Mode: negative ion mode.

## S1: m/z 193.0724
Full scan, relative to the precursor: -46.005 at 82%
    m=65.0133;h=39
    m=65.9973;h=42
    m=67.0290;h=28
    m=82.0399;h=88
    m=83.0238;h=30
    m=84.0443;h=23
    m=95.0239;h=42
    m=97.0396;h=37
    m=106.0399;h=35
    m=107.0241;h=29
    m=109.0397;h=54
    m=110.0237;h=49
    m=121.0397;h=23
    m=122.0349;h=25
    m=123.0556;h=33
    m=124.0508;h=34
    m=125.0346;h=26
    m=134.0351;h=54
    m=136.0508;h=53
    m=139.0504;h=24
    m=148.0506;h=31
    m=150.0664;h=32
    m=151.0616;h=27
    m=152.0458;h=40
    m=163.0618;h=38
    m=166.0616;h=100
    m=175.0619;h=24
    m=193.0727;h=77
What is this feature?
Mass differences fit C2H2O to 151.0616, CH3NO to 148.0506. Small ions: 110.0237 C5H4NO2-, 109.0397 C5H5N2O-, 97.0396 C4H5N2O-, 95.0239 C4H3N2O-, 82.0399 C3H4N3-. tR 24.1 min. Energy setting: 35.

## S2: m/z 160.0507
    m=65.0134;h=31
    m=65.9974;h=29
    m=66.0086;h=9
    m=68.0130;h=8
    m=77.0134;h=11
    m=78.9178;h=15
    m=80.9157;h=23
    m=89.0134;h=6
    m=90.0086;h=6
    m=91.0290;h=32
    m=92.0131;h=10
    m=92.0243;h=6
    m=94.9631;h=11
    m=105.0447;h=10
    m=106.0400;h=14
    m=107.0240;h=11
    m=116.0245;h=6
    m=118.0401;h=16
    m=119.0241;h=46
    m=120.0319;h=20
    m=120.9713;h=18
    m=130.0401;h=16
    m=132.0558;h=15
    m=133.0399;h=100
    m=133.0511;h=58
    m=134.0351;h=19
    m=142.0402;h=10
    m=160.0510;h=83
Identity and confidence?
Mass differences fit CH2O to 130.0401, C2H2O to 118.0401. Small ions: 130.0401 C7H4N3-, 118.0401 C6H4N3-, 106.0400 C5H4N3-, 105.0447 C6H5N2-, 91.0290 C5H3N2-. tR 24.1 min. Energy setting: 35.

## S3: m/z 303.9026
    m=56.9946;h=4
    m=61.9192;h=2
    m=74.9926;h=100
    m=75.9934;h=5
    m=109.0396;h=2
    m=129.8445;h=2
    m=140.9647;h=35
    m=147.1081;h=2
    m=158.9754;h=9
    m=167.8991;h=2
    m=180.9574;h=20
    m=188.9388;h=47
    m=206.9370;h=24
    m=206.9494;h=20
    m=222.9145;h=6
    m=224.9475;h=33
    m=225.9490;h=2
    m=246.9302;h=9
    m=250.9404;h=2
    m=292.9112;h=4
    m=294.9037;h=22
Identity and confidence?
Likely inorganic or metal-containing ion. tR 24.1 min. Energy setting: 35.

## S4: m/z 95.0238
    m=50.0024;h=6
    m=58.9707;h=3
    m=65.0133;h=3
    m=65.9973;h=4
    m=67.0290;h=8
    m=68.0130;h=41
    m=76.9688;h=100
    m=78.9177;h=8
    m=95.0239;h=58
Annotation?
Mass differences fit HCN to 68.0130. Small ions: 68.0130 C3H2NO-, 67.0290 C3H3N2-. The spectrum may be mixed. tR 24.1 min. Energy setting: 35.

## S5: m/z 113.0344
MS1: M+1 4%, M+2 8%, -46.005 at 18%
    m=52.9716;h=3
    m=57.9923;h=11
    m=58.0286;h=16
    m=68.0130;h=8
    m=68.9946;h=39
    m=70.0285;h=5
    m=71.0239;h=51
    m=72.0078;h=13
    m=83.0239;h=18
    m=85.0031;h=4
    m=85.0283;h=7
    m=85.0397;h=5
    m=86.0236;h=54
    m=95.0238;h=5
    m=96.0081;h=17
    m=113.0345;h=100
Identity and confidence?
Mass differences fit NH3 to 96.0081, HCN to 86.0236, CH2O to 83.0239, C2H2O to 71.0239. Small ions: 96.0081 C4H2NO2-, 86.0236 C3H4NO2-, 83.0239 C3H3N2O-, 71.0239 C2H3N2O-, 58.0286 C2H4NO-. tR 24.1 min. Energy setting: 35.

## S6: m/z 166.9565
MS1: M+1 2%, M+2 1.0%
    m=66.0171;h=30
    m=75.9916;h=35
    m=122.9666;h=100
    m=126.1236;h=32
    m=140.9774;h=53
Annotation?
Likely inorganic or metal-containing ion. This scan alone may not settle the call. tR 24.1 min. Energy setting: 35.

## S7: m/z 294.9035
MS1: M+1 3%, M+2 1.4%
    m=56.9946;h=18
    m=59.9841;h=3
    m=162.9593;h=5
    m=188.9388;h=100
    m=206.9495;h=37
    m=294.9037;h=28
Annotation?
Likely inorganic or metal-containing ion. tR 24.1 min. Energy setting: 35.

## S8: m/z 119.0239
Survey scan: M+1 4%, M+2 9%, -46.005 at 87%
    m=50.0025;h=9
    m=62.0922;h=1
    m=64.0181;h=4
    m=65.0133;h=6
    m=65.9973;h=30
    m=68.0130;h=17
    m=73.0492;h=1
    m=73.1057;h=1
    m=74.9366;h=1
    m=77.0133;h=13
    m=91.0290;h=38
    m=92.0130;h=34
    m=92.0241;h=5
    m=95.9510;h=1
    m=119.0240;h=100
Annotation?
Mass differences fit HCN to 92.0130, CO to 91.0290, C2H2O to 77.0133. Small ions: 91.0290 C5H3N2-, 64.0181 C4H2N-. tR 24.1 min. Energy setting: 35.

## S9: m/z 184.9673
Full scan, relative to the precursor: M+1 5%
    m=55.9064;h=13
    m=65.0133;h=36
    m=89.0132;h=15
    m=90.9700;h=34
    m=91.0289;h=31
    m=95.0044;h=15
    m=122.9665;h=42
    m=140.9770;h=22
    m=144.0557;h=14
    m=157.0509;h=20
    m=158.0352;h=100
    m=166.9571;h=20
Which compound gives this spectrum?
Mass differences fit CO2 to 140.9770. tR 24.1 min. Energy setting: 35.

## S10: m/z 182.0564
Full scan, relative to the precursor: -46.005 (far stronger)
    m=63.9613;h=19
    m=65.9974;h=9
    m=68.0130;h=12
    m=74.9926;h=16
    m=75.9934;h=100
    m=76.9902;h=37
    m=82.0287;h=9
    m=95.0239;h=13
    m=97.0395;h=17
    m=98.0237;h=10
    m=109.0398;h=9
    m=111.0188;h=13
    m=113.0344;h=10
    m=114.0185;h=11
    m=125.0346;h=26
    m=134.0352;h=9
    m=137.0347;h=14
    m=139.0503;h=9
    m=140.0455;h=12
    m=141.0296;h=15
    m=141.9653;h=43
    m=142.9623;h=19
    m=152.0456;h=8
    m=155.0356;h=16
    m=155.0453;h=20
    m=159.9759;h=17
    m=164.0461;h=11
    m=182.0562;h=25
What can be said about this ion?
Mass differences fit C2H2O to 140.0455, CH3NO to 137.0347. Small ions: 141.0296 C5H5N2O3-, 125.0346 C5H5N2O2-, 111.0188 C4H3N2O2-, 97.0395 C4H5N2O-, 95.0239 C4H3N2O-. tR 24.2 min. Energy setting: 35.

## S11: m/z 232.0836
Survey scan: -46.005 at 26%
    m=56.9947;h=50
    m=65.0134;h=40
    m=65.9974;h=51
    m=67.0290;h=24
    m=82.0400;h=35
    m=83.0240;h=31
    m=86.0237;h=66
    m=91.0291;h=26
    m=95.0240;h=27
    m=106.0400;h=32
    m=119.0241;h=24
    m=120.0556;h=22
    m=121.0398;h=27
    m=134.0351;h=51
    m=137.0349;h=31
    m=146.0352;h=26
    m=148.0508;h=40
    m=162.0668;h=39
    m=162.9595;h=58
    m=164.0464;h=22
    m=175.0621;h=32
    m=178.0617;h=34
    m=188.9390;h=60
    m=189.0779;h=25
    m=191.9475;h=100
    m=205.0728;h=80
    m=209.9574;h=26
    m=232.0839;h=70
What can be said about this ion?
Small ions: 106.0400 C5H4N3-, 95.0240 C4H3N2O-, 86.0237 C3H4NO2-, 83.0240 C3H3N2O-, 82.0400 C3H4N3-. tR 24.2 min. Energy setting: 35.

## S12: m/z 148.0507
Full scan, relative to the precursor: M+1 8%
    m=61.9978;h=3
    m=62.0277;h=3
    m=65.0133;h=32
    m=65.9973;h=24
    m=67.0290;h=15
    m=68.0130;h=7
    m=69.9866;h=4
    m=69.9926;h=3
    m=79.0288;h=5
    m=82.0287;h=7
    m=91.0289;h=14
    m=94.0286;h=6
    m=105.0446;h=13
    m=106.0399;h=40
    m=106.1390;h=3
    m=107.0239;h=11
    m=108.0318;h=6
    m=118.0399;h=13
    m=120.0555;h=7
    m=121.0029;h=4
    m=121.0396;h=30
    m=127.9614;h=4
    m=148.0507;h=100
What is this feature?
Mass differences fit HCN to 121.0396, CH2O to 118.0399, C2H2O to 106.0399, HNCO to 105.0446. Small ions: 118.0399 C6H4N3-, 106.0399 C5H4N3-, 105.0446 C6H5N2-, 91.0289 C5H3N2-, 67.0290 C3H3N2-. tR 24.2 min. Energy setting: 35.

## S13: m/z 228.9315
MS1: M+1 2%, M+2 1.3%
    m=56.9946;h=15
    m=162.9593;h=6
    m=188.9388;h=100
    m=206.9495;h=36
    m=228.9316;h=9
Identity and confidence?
Likely inorganic or metal-containing ion. tR 24.2 min. Energy setting: 35.

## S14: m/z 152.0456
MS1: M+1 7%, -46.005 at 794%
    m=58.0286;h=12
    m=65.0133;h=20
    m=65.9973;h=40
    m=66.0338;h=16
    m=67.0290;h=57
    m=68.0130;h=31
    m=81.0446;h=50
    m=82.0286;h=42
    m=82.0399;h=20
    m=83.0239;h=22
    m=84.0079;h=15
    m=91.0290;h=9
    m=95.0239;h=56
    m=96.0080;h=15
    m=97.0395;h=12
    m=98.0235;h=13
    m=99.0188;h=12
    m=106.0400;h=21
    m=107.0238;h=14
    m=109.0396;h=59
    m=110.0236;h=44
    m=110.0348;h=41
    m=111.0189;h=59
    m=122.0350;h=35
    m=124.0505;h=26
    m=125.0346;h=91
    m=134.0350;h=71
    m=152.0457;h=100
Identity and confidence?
Mass differences fit HCN to 125.0346, CH2O to 122.0350, C2H2O to 110.0348, HNCO to 109.0396. Peaks explained: 134.0350 C6H4N3O-, 125.0346 C5H5N2O2-, 111.0189 C4H3N2O2-, 109.0396 C5H5N2O-. Best ion formula, uncertain: C6H6N3O2-. tR 24.2 min. Energy setting: 35.

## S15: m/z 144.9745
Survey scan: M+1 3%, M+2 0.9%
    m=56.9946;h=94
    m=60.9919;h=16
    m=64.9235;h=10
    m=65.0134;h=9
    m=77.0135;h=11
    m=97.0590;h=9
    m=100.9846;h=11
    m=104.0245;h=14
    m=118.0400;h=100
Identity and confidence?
Mass differences fit CO2 to 100.9846. tR 24.2 min. Energy setting: 35.

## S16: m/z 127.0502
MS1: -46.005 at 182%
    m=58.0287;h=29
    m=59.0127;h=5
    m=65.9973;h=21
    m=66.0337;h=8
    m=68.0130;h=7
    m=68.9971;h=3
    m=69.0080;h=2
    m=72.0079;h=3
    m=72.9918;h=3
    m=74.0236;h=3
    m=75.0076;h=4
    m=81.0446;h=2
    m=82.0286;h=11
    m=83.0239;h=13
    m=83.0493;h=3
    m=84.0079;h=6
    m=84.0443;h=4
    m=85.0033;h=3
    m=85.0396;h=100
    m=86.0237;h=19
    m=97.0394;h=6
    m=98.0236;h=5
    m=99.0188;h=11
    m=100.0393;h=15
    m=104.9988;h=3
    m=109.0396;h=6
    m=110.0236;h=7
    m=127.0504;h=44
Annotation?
Mass differences fit HCN to 100.0393, C2H4 to 99.0188, C2H2O to 85.0396, CH3NO to 82.0286. Small ions: 100.0393 C4H6NO2-, 86.0237 C3H4NO2-, 85.0396 C3H5N2O-, 83.0239 C3H3N2O-, 58.0287 C2H4NO-. tR 24.2 min. Energy setting: 35.

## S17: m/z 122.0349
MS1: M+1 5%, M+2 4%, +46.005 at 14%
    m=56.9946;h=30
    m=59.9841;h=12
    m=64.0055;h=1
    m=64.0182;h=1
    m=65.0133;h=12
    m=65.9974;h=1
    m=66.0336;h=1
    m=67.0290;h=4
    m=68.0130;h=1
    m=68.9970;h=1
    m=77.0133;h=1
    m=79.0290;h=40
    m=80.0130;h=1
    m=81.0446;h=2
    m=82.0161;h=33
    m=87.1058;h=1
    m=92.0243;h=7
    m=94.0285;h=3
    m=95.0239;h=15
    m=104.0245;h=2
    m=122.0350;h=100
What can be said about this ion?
Mass differences fit HCN to 95.0239, CH2O to 92.0243, HNCO to 79.0290. Small ions: 95.0239 C4H3N2O-, 92.0243 C4H2N3-, 79.0290 C4H3N2-, 67.0290 C3H3N2-. tR 24.2 min. Energy setting: 35.

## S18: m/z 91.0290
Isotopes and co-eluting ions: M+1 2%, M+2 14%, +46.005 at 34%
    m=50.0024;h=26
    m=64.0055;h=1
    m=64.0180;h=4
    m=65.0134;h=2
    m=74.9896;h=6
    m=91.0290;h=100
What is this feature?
Mass differences fit HCN to 64.0180. Small ions: 64.0180 C4H2N-. tR 24.2 min. Energy setting: 35.

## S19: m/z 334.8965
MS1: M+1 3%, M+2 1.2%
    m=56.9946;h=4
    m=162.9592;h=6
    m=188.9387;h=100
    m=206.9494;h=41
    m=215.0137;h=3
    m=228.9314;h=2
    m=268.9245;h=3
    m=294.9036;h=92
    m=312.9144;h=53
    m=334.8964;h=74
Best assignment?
Likely inorganic or metal-containing ion. tR 24.2 min. Energy setting: 35.

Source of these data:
Mass spectrometer: Q Exactive
Preparation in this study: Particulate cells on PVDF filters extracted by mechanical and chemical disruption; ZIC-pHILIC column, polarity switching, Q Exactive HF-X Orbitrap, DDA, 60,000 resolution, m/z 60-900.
Setting: Puget Sound seawater, 8 m depth, summer
Material: marine particulate matter on filter
Treatment: 13C7,15N-labelled homarine
Dose: 90 nM
Latitude and longitude as deposited: 48.15 N, 123.01 W
Time: 6 hours
Method: HILIC negative mode DDA
Dataset: Homarine catabolism: Isotope-tracing metabolomics experiments for cruise RC104
